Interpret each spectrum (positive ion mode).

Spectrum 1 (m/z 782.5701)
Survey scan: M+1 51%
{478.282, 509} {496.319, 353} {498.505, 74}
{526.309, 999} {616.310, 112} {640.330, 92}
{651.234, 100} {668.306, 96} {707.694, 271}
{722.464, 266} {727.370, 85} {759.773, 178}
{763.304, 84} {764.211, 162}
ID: Tentative composition C44H81NO8P+. A better scan would help confirm this. Retention time: 40.9 min. Collision energy 35.

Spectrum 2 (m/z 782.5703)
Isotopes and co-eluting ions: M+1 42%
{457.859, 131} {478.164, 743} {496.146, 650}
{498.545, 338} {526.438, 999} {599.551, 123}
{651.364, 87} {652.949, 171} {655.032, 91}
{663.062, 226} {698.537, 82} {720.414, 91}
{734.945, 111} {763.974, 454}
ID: Tentatively the lipid PC 36:4 (C44H80NO8P, [M+H]+). Much of the strong signal is not assigned to this ion. Retention time: 41.3 min. Collision energy 35.

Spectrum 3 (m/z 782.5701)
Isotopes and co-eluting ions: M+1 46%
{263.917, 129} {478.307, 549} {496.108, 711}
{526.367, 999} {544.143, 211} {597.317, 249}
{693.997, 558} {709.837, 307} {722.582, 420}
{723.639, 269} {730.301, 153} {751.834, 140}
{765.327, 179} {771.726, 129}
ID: Tentatively the lipid PC 36:4 (C44H80NO8P, [M+H]+). Much of the strong signal is not assigned to this ion. Retention time: 41.7 min. Collision energy 35.

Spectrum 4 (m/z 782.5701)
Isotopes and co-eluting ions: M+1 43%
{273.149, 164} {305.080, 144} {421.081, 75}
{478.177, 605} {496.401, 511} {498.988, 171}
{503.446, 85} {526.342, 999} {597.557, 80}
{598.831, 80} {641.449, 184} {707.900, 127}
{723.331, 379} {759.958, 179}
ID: Tentative composition C44H81NO8P+. A better scan would help confirm this. Retention time: 41.0 min. Collision energy 35.
Peak formulas, by exact mass: m/z 641.449 C36H66O7P+; m/z 503.446 C33H59O3+; m/z 496.401 C29H54NO5+

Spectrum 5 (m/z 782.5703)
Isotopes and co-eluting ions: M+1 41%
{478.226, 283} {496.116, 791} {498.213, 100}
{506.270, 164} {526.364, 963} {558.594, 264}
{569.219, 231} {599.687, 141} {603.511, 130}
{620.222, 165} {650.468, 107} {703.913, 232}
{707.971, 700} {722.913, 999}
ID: Tentative composition C44H81NO8P+. A better scan would help confirm this. Much of the strong signal is not assigned to this ion. Retention time: 40.7 min. Collision energy 35.

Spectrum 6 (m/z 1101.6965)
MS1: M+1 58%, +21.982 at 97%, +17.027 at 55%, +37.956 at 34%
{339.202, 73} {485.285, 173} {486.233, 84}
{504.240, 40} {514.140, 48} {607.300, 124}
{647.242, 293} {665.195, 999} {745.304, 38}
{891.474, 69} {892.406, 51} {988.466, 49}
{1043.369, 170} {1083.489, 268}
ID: Tentatively Aureobasidin A, CCC(C)C1NC(=O)C2CCCN2C(=O)C(Cc2ccccc2)N(C)C(=O)C(Cc2ccccc2)NC(=O)C(C(C)C)N(C)C(=O)C(C(C)CC)OC(=O)C(C(C)(C)O)N(C)C(=O)C(CC(C)C)NC(=O)C(C(C)C)N(C)C1=O or a related isomer (C60H92N8O11, [M+H]+). Retention time: 41.2 min. Collision energy 35.
Possible structures for C60H92N8O11 [M+H]+ (probability): Aureobasidin A, CCC(C)C1NC(=O)C2CCCN2C(=O)C(Cc2ccccc2)N(C)C(=O)C(Cc2ccccc2)NC(=O)C(C(C)C)N(C)C(=O)C(C(C)CC)OC(=O)C(C(C)(C)O)N(C)C(=O)C(CC(C)C)NC(=O)C(C(C)C)N(C)C1=O, p=0.32; none of these, p=0.68
Peak formulas, by exact mass: m/z 665.195 C29H29N8O11+

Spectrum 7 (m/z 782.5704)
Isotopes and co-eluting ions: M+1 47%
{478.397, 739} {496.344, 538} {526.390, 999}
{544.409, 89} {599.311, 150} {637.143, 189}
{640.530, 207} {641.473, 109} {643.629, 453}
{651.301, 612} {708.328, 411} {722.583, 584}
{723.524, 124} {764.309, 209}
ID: Tentative composition C44H81NO8P+. Retention time: 40.9 min. Collision energy 35.
Peak formulas, by exact mass: m/z 544.409 C30H59NO5P+; m/z 526.390 C26H57NO7P+; m/z 496.344 C24H51NO7P+

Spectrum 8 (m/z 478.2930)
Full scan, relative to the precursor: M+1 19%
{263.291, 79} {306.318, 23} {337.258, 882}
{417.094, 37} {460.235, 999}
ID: Tentative composition C23H45NO7P+. Much of the strong signal is not assigned to this ion. Retention time: 40.6 min. Collision energy 35.

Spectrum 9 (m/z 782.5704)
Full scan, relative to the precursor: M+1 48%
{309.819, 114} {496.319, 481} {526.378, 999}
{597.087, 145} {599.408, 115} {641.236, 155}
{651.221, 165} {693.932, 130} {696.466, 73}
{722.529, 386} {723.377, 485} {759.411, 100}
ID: Tentatively the lipid PC 36:4 (C44H80NO8P, [M+H]+). Retention time: 41.2 min. Collision energy 35.
Peak formulas, by exact mass: m/z 696.466 C38H67NO8P+ (loss of C6H14); m/z 599.408 C33H60O7P+; m/z 496.319 C27H47NO5P+

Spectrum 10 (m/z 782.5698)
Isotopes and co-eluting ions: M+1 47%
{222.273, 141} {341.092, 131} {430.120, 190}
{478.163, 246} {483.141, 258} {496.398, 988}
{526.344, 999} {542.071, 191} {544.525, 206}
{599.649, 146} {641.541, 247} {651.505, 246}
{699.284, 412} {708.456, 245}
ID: Tentative composition C44H81NO8P+. Retention time: 40.8 min. Collision energy 35.
Peak formulas, by exact mass: m/z 496.398 C29H54NO5+; m/z 341.092 C19H18O4P+

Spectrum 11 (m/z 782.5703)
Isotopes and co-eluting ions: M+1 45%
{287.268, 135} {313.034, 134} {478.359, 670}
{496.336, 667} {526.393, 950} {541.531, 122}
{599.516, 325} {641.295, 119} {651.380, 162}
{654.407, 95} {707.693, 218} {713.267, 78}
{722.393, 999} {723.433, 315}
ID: Tentative composition C44H81NO8P+. Much of the strong signal is not assigned to this ion. Retention time: 41.9 min. Collision energy 35.

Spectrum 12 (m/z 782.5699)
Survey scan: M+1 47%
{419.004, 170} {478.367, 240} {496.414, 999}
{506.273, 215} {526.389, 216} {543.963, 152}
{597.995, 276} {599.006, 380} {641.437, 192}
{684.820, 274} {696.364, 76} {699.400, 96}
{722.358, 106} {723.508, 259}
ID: Tentatively the lipid PC 36:4 (C44H80NO8P, [M+H]+). Retention time: 40.8 min. Collision energy 35.

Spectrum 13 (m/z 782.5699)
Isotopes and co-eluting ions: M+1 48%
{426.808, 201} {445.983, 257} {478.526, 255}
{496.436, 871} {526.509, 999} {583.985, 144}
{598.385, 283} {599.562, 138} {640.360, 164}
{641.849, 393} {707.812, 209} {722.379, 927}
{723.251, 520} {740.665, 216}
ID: Tentatively the lipid PC 36:4 (C44H80NO8P, [M+H]+). Much of the strong signal is not assigned to this ion. Retention time: 42.1 min. Collision energy 35.

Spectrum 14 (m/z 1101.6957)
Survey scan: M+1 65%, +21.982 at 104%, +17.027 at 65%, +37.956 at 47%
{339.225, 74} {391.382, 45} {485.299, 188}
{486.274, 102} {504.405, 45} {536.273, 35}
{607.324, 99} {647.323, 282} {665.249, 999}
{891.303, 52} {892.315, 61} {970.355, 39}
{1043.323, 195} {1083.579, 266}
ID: Tentatively Aureobasidin A, CCC(C)C1NC(=O)C2CCCN2C(=O)C(Cc2ccccc2)N(C)C(=O)C(Cc2ccccc2)NC(=O)C(C(C)C)N(C)C(=O)C(C(C)CC)OC(=O)C(C(C)(C)O)N(C)C(=O)C(CC(C)C)NC(=O)C(C(C)C)N(C)C1=O or a related isomer (C60H92N8O11, [M+H]+). Retention time: 41.1 min. Collision energy 35.
Peak formulas, by exact mass: m/z 665.249 C33H37N4O11+; m/z 391.382 C24H47N4+

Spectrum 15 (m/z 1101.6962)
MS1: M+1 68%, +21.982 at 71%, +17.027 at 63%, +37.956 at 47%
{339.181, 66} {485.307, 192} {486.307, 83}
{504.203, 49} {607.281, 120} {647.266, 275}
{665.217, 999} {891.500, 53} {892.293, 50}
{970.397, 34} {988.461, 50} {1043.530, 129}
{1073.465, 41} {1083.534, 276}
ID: Tentatively Aureobasidin A, CCC(C)C1NC(=O)C2CCCN2C(=O)C(Cc2ccccc2)N(C)C(=O)C(Cc2ccccc2)NC(=O)C(C(C)C)N(C)C(=O)C(C(C)CC)OC(=O)C(C(C)(C)O)N(C)C(=O)C(CC(C)C)NC(=O)C(C(C)C)N(C)C1=O or a related isomer (C60H92N8O11, [M+H]+). Retention time: 40.6 min. Collision energy 35.
Possible structures for C60H92N8O11 [M+H]+ (probability): Aureobasidin A, CCC(C)C1NC(=O)C2CCCN2C(=O)C(Cc2ccccc2)N(C)C(=O)C(Cc2ccccc2)NC(=O)C(C(C)C)N(C)C(=O)C(C(C)CC)OC(=O)C(C(C)(C)O)N(C)C(=O)C(CC(C)C)NC(=O)C(C(C)C)N(C)C1=O, p=0.56; none of these, p=0.44
Peak formulas, by exact mass: m/z 891.500 C46H67N8O10+; m/z 665.217 C31H33N6O11+

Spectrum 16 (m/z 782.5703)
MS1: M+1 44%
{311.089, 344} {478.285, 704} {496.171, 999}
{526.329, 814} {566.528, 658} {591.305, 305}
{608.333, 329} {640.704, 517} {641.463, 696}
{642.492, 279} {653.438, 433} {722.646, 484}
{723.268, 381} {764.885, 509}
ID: Tentative composition C44H81NO8P+. A better scan would help confirm this. Much of the strong signal is not assigned to this ion. Retention time: 40.7 min. Collision energy 35.

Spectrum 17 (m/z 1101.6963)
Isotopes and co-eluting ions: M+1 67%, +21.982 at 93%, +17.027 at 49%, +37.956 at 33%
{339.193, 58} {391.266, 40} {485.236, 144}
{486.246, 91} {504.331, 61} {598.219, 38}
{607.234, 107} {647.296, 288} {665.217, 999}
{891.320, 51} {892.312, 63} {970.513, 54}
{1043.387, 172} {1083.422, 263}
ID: Tentatively Aureobasidin A, CCC(C)C1NC(=O)C2CCCN2C(=O)C(Cc2ccccc2)N(C)C(=O)C(Cc2ccccc2)NC(=O)C(C(C)C)N(C)C(=O)C(C(C)CC)OC(=O)C(C(C)(C)O)N(C)C(=O)C(CC(C)C)NC(=O)C(C(C)C)N(C)C1=O or a related isomer (C60H92N8O11, [M+H]+). A better scan would help confirm this. Retention time: 42.0 min. Collision energy 35.
Possible structures for C60H92N8O11 [M+H]+ (probability): Aureobasidin A, CCC(C)C1NC(=O)C2CCCN2C(=O)C(Cc2ccccc2)N(C)C(=O)C(Cc2ccccc2)NC(=O)C(C(C)C)N(C)C(=O)C(C(C)CC)OC(=O)C(C(C)(C)O)N(C)C(=O)C(CC(C)C)NC(=O)C(C(C)C)N(C)C1=O, p=0.52; CCC(C)C1OC(=O)C(C(C)(C)O)N(C)C(=O)C(CC(C)C)NC(=O)C(C(C)C)N(C)C(=O)C(CC(C)C)NC(=O)C2CCCN2C(=O)C(Cc2ccccc2)N(C)C(=O)C(Cc2ccccc2)NC(=O)C(C(C)C)N(C)C1=O, p=0.03; none of these, p=0.45
Peak formulas, by exact mass: m/z 665.217 C31H33N6O11+

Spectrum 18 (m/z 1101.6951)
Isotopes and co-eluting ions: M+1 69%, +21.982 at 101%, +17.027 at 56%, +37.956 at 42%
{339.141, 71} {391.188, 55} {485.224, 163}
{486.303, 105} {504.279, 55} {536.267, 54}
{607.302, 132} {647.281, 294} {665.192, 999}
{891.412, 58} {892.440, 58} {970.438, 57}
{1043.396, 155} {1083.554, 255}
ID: Tentatively Aureobasidin A, CCC(C)C1NC(=O)C2CCCN2C(=O)C(Cc2ccccc2)N(C)C(=O)C(Cc2ccccc2)NC(=O)C(C(C)C)N(C)C(=O)C(C(C)CC)OC(=O)C(C(C)(C)O)N(C)C(=O)C(CC(C)C)NC(=O)C(C(C)C)N(C)C1=O or a related isomer (C60H92N8O11, [M+H]+). Retention time: 41.3 min. Collision energy 35.
Possible structures for C60H92N8O11 [M+H]+ (probability): Aureobasidin A, CCC(C)C1NC(=O)C2CCCN2C(=O)C(Cc2ccccc2)N(C)C(=O)C(Cc2ccccc2)NC(=O)C(C(C)C)N(C)C(=O)C(C(C)CC)OC(=O)C(C(C)(C)O)N(C)C(=O)C(CC(C)C)NC(=O)C(C(C)C)N(C)C1=O, p=0.56; none of these, p=0.44
Peak formulas, by exact mass: m/z 665.192 C29H29N8O11+

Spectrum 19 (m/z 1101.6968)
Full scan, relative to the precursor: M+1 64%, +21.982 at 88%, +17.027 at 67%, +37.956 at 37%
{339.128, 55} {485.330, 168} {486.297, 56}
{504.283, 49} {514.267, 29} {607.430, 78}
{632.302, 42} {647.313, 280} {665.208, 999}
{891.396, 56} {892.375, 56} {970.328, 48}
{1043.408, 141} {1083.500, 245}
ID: Tentatively Aureobasidin A, CCC(C)C1NC(=O)C2CCCN2C(=O)C(Cc2ccccc2)N(C)C(=O)C(Cc2ccccc2)NC(=O)C(C(C)C)N(C)C(=O)C(C(C)CC)OC(=O)C(C(C)(C)O)N(C)C(=O)C(CC(C)C)NC(=O)C(C(C)C)N(C)C1=O or a related isomer (C60H92N8O11, [M+H]+). Retention time: 40.8 min. Collision energy 35.
Possible structures for C60H92N8O11 [M+H]+ (probability): Aureobasidin A, CCC(C)C1NC(=O)C2CCCN2C(=O)C(Cc2ccccc2)N(C)C(=O)C(Cc2ccccc2)NC(=O)C(C(C)C)N(C)C(=O)C(C(C)CC)OC(=O)C(C(C)(C)O)N(C)C(=O)C(CC(C)C)NC(=O)C(C(C)C)N(C)C1=O, p=0.43; none of these, p=0.57

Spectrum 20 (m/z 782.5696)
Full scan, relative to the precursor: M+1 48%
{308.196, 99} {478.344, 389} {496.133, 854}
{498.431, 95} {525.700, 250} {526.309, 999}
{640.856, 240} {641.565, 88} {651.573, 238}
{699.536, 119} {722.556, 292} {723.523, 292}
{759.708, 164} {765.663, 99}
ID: Tentative composition C44H81NO8P+. A better scan would help confirm this. Retention time: 40.7 min. Collision energy 35.
Peak formulas, by exact mass: m/z 699.536 C40H76O7P+ (loss of C4H5NO); m/z 498.431 C33H56NO2+; m/z 478.344 C28H49NO3P+; m/z 308.196 C14H31NO4P+

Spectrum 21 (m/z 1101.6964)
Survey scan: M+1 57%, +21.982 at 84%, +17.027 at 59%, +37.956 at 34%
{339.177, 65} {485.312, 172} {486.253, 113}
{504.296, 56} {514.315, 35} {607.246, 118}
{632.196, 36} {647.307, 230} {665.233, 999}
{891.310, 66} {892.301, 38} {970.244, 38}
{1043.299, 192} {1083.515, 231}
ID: Tentatively Aureobasidin A, CCC(C)C1NC(=O)C2CCCN2C(=O)C(Cc2ccccc2)N(C)C(=O)C(Cc2ccccc2)NC(=O)C(C(C)C)N(C)C(=O)C(C(C)CC)OC(=O)C(C(C)(C)O)N(C)C(=O)C(CC(C)C)NC(=O)C(C(C)C)N(C)C1=O or a related isomer (C60H92N8O11, [M+H]+). Retention time: 41.1 min. Collision energy 35.
Possible structures for C60H92N8O11 [M+H]+ (probability): Aureobasidin A, CCC(C)C1NC(=O)C2CCCN2C(=O)C(Cc2ccccc2)N(C)C(=O)C(Cc2ccccc2)NC(=O)C(C(C)C)N(C)C(=O)C(C(C)CC)OC(=O)C(C(C)(C)O)N(C)C(=O)C(CC(C)C)NC(=O)C(C(C)C)N(C)C1=O, p=0.56; none of these, p=0.44
Peak formulas, by exact mass: m/z 665.233 C30H33N8O10+

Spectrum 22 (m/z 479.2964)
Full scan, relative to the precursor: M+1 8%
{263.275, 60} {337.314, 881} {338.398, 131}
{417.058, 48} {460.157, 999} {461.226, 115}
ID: Tentative composition C23H45NO7P+. What was isolated is the M+1 isotope of that ion. Retention time: 40.7 min. Collision energy 35.

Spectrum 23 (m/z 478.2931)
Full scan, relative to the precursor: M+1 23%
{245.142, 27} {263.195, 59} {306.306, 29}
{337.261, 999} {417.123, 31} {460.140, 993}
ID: Tentatively the lipid LPE 18:2 (C23H44NO7P, [M+H]+). Retention time: 40.7 min. Collision energy 35.

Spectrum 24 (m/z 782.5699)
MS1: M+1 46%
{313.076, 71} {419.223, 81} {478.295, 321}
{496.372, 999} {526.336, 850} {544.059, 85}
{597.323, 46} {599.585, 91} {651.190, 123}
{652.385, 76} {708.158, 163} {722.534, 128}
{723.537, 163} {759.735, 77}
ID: Tentative composition C44H81NO8P+. A better scan would help confirm this. Retention time: 40.7 min. Collision energy 35.
Peak formulas, by exact mass: m/z 723.537 C42H76O7P+ (loss of C2H5NO); m/z 496.372 C25H55NO6P+; m/z 478.295 C23H45NO7P+

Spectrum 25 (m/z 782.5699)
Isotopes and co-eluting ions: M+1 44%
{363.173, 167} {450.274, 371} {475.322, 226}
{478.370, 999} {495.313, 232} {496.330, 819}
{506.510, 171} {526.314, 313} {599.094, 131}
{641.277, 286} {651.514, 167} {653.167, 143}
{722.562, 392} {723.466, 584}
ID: Tentative composition C44H81NO8P+. A better scan would help confirm this. Retention time: 40.9 min. Collision energy 35.

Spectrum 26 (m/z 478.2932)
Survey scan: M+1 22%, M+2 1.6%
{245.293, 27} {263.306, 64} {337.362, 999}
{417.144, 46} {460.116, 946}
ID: Tentative composition C23H45NO7P+. A better scan would help confirm this. Much of the strong signal is not assigned to this ion. Retention time: 40.7 min. Collision energy 35.

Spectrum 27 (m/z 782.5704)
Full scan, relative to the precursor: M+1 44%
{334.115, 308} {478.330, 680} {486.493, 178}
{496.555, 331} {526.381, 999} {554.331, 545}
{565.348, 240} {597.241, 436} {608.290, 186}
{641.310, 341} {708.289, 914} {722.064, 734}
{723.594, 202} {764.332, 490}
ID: Tentative composition C44H81NO8P+. A better scan would help confirm this. Much of the strong signal is not assigned to this ion. Retention time: 40.8 min. Collision energy 35.

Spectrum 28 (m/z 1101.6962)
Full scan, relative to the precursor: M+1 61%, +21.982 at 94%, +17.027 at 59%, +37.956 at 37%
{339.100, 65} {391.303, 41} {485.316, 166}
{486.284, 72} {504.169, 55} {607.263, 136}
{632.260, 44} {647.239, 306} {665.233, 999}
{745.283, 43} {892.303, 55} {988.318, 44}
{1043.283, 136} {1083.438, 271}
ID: Tentatively Aureobasidin A, CCC(C)C1NC(=O)C2CCCN2C(=O)C(Cc2ccccc2)N(C)C(=O)C(Cc2ccccc2)NC(=O)C(C(C)C)N(C)C(=O)C(C(C)CC)OC(=O)C(C(C)(C)O)N(C)C(=O)C(CC(C)C)NC(=O)C(C(C)C)N(C)C1=O or a related isomer (C60H92N8O11, [M+H]+). Retention time: 41.5 min. Collision energy 35.
Possible structures for C60H92N8O11 [M+H]+ (probability): Aureobasidin A, CCC(C)C1NC(=O)C2CCCN2C(=O)C(Cc2ccccc2)N(C)C(=O)C(Cc2ccccc2)NC(=O)C(C(C)C)N(C)C(=O)C(C(C)CC)OC(=O)C(C(C)(C)O)N(C)C(=O)C(CC(C)C)NC(=O)C(C(C)C)N(C)C1=O, p=0.56; none of these, p=0.44
Peak formulas, by exact mass: m/z 665.233 C30H33N8O10+

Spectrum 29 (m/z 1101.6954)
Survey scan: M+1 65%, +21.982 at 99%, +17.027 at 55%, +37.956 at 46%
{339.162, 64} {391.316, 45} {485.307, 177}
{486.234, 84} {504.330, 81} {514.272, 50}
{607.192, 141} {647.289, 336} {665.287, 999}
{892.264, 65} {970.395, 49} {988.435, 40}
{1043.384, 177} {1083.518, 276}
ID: Tentatively Aureobasidin A, CCC(C)C1NC(=O)C2CCCN2C(=O)C(Cc2ccccc2)N(C)C(=O)C(Cc2ccccc2)NC(=O)C(C(C)C)N(C)C(=O)C(C(C)CC)OC(=O)C(C(C)(C)O)N(C)C(=O)C(CC(C)C)NC(=O)C(C(C)C)N(C)C1=O or a related isomer (C60H92N8O11, [M+H]+). Retention time: 41.2 min. Collision energy 35.
Possible structures for C60H92N8O11 [M+H]+ (probability): Aureobasidin A, CCC(C)C1NC(=O)C2CCCN2C(=O)C(Cc2ccccc2)N(C)C(=O)C(Cc2ccccc2)NC(=O)C(C(C)C)N(C)C(=O)C(C(C)CC)OC(=O)C(C(C)(C)O)N(C)C(=O)C(CC(C)C)NC(=O)C(C(C)C)N(C)C1=O, p=0.56; none of these, p=0.44

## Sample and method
Study organism: Spinacia oleracea
Instrument: LTQ-FT (Thermo Fisher Scientific)
This injection: organism: Spinacia oleracea; tissue: leaf; cultivar: Wasesaradaakari
Repository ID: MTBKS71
